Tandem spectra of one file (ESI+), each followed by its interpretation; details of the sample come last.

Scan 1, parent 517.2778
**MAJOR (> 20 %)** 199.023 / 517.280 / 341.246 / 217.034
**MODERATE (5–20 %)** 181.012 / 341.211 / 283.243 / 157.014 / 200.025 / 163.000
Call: C27H42NaO8+; most likely C27H42O8 as [M+Na]+. No structure assigned. Likely class: Steroids and steroid derivatives. Observed at 5.2 min.
Structure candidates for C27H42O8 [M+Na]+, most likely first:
- 0.17 CC(=O)C1CCC2C3CCC4CC(OC5OC(C(=O)O)C(O)C(O)C5O)CCC4(C)C3CCC12C (in silico)
- 0.83 other
Peak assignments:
- 517.280 C27H42NaO8+ precursor
- 341.246 C21H34NaO2+ loss of C6H8O6
- 341.211 C20H30NaO3+ loss of C7H12O5
- 283.243 C21H31+
- 199.023 C6H8NaO6+
- 181.012 C6H6NaO5+
- 157.014 C6H5O5+

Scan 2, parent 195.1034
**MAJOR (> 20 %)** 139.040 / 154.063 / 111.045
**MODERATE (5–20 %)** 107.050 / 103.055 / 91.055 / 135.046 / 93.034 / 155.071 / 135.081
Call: Ion formula C11H15O3+; adduct and structure open. Likely class: Phenols. Observed at 3.7 min.
Peak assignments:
- 155.071 C8H11O3+ loss of C3H4
- 154.063 C8H10O3+•
- 139.040 C7H7O3+ loss of C4H8
- 135.081 C9H11O+ loss of C2H4O2
- 135.046 C8H7O2+ loss of C3H8O
- 111.045 C6H7O2+ loss of C5H8O
- 107.050 C7H7O+ loss of C4H8O2
- 103.055 C8H7+ loss of C3H8O3
- 93.034 C6H5O+ loss of C5H10O2
- 91.055 C7H7+ loss of C4H8O3

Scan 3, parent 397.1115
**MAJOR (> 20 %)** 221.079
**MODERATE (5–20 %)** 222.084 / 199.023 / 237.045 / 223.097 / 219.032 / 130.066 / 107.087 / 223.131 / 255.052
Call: Ion formula probably C16H22NaO10+. This scan alone may not settle the call. Observed at 3.0 min.
Peak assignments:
- 255.052 C11H11O7+ loss of C5H11NaO3
- 223.097 C12H15O4+ loss of C4H7NaO6
- 221.079 C10H14NaO4+ loss of C6H8O6
- 199.023 C6H8NaO6+ loss of C10H14O4
- 107.087 C8H11+

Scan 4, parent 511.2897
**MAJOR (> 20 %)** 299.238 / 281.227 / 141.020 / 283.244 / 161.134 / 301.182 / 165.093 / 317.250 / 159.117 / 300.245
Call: Ion formula probably C27H43O9+. Observed at 4.5 min.
Peak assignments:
- 317.250 C21H33O2+ loss of C6H10O7
- 301.182 C19H25O3+
- 300.245 C21H32O+•
- 299.238 C21H31O+
- 283.244 C21H31+
- 281.227 C21H29+
- 165.093 C10H13O2+
- 161.134 C12H17+
- 159.117 C12H15+

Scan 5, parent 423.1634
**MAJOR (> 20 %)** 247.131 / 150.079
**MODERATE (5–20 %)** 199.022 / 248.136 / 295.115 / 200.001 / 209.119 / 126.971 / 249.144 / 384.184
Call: Ion formula probably C19H28NaO9+. This ion alone may not settle the call. Observed at 2.8 min.
Peak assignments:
- 295.115 C13H20NaO6+ loss of C6H8O3
- 247.131 C13H20NaO3+ loss of C6H8O6
- 209.119 C12H17O3+
- 199.022 C6H8NaO6+

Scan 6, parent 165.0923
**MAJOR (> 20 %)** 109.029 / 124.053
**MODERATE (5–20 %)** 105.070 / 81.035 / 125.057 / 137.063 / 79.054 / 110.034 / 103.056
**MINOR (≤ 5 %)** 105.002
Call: Ion formula C10H13O2+; adduct and structure open. Likely class: Phenols. Observed at 3.7 min.
Peak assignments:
- 124.053 C7H8O2+•
- 109.029 C6H5O2+ loss of C4H8
- 105.070 C8H9+ loss of C2H4O2
- 103.056 C8H7+ loss of C2H6O2
- 79.054 C6H7+ loss of C4H6O2

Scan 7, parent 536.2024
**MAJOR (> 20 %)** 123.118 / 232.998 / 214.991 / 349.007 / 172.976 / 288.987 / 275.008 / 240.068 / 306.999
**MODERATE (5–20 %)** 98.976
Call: By mass alone: 123.118 C9H15+. No formula scored well. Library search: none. Observed at 4.1 min.

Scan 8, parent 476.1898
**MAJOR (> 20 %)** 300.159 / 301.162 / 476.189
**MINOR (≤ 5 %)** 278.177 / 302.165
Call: Candidate ion formulas, none certain: C26H31NNaO4S+ 0.12. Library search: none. Observed at 3.8 min.

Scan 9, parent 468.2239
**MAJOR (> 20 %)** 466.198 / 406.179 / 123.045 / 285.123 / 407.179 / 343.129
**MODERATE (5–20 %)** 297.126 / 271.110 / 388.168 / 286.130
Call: No formula scored well. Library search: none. Observed at 4.6 min.

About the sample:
Species: Homo sapiens
Mass spectrometer: maXis
Clinical group: pregnant
Treatment: after probiotic supplement
Material: urine
Method: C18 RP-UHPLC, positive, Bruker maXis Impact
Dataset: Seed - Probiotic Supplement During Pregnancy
